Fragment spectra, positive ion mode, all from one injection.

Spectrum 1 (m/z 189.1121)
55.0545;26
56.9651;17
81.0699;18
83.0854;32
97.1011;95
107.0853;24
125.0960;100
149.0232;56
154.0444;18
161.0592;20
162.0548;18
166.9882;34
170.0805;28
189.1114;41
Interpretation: Losses from the precursor: CH2O2 + H2O to 125.0960. Small ions: 125.0960 C8H13O+, 97.1011 C7H13+, 83.0854 C6H11+, 81.0699 C6H9+, 55.0545 C4H7+. RT 86 s.

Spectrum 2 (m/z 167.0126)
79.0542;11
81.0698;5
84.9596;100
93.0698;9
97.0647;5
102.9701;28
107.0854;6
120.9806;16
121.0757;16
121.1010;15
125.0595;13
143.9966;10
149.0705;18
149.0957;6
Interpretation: Reads as inorganic or metal-containing ion. A better scan would help confirm this. (p = 0.78). RT 76 s.

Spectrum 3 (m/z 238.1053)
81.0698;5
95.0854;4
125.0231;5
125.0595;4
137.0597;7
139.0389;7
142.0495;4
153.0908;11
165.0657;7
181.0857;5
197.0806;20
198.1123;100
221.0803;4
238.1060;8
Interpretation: Small ions: 153.0908 C9H13O2+, 81.0698 C6H9+. RT 79 s.

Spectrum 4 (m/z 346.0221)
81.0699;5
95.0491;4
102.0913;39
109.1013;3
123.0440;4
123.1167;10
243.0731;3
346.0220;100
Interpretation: Small ions: 123.1167 C9H15+, 123.0440 C7H7O2+, 109.1013 C8H13+, 102.0913 C5H12NO+, 95.0491 C6H7O+, 81.0699 C6H9+. RT 74 s.

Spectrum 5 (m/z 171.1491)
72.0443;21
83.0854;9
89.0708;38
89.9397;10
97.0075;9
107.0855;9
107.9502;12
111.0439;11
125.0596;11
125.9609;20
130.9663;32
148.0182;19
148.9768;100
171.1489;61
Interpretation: Best ion formula, uncertain: C9H19N2O+. RT 86 s.

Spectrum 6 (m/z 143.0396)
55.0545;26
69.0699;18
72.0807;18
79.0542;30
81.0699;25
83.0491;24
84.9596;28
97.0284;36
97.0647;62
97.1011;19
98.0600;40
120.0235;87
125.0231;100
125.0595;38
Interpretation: Small ions: 98.0600 C5H8NO+, 97.0647 C6H9O+, 83.0491 C5H7O+, 81.0699 C6H9+, 79.0542 C6H7+, 69.0699 C5H9+. RT 79 s.

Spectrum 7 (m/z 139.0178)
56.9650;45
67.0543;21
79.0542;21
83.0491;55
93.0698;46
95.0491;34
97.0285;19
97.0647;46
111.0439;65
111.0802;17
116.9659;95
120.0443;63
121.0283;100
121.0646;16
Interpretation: No annotation. RT 79 s.

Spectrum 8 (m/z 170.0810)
69.0699;56 "C5H9+"
72.0444;34 "C3H6NO+ loss of C5H6O2"
79.0542;37 "C6H7+ loss of C2H5NO3"
86.0963;44 "C5H12N+ loss of C3O3"
89.0708;57
97.0647;64 "C6H9O+ loss of C2H3NO2"
109.0647;31 "C7H9O+ loss of CH3NO2"
111.0439;44 "C6H7O2+ loss of C2H5NO"
123.0803;31
125.0596;40 "C7H9O2+ loss of CH3NO"
128.9506;88
146.9612;100
148.0182;42
170.0811;76 "C8H12NO3+ precursor"
Interpretation: The ion is C8H12NO3+. (p = 0.99). RT 75 s.

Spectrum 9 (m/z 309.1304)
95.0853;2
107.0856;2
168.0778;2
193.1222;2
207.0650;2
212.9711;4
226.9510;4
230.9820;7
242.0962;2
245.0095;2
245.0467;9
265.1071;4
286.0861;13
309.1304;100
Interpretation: Best ion formula, uncertain: C14H22NaO6+. A better scan would help confirm this. RT 83 s.

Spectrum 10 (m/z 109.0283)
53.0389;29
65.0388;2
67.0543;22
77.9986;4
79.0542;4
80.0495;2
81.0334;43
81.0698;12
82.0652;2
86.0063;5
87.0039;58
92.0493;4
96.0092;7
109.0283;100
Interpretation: The ion is C6H5O2+. RT 87 s.

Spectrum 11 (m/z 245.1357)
70.0652;4 "C4H8N+"
81.0698;5
85.0284;4 "C4H5O2+"
105.0696;4
121.1010;4
133.1011;5
147.1167;5
151.0725;75
161.1324;5
165.0881;100 "C6H9N6+ loss of C2H8O3"
183.0987;11 "C6H11N6O+ loss of C2H6O2"
195.0987;49 "C7H11N6O+ loss of CH6O2"
213.1091;6 "C7H13N6O2+ loss of CH4O"
227.1248;16 "C8H15N6O2+ loss of H2O"
Interpretation: Best ion formula, uncertain: C8H17N6O3+. (p = 0.56). RT 83 s.

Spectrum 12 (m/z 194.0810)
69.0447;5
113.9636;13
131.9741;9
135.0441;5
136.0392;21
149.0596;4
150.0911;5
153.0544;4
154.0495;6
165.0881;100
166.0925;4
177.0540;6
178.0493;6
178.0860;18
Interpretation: The ion is C10H12NO3+. A better scan would help confirm this. Some main peaks are unassigned, so the spectrum may be mixed. RT 87 s.

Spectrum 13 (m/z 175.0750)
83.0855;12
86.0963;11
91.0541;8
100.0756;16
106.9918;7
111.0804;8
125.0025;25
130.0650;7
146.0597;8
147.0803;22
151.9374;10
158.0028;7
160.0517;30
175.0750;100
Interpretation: Losses from the precursor: CO to 147.0803. Small ions: 130.0650 C9H8N+, 111.0804 C7H11O+, 100.0756 C5H10NO+, 91.0541 C7H7+, 86.0963 C5H12N+. Commonly read as 130.0650 (indole methylene), 91.0541 (benzyl or tropylium), 86.0963 (leucine or isoleucine immonium), though other structures fit. RT 86 s.

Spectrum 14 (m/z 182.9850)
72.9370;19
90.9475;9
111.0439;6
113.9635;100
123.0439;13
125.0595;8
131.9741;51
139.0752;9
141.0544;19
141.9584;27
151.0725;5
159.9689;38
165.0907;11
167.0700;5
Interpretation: Likely iron adduct ion: FeC5H7N2O2+. A better scan would help confirm this. (p = 0.92). RT 78 s.

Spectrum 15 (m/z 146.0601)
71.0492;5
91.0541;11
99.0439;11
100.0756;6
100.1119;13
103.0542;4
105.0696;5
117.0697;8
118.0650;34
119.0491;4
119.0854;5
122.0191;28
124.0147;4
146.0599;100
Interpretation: Best ion formula, uncertain: C9H8NO+. RT 75 s.

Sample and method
Source: Alternaria
MS platform: Q Exactive
Method: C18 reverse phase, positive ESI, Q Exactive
Material: fungal culture extract
Time: 3 weeks
Extract: ethyl acetate
Project: Chemical and Genetic Fungal Diversity
Keywords: LCMS, ALTERNARIA
